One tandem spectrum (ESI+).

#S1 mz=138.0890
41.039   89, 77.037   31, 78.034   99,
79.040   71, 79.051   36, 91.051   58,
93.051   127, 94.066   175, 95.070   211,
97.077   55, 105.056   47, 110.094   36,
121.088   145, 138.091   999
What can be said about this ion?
Losses from the precursor: CO to 110.094. By mass alone: 97.077 C5H9N2+, 94.066 C6H8N+, 79.040 C2H7O3+, 78.034 C5H4N+, 41.039 C3H5+. Elutes at 8.8 min.

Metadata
Species: Homo sapiens
Acquired on: 6545 Q-TOF LC/MS
This injection: dose: 10 uL injection
Data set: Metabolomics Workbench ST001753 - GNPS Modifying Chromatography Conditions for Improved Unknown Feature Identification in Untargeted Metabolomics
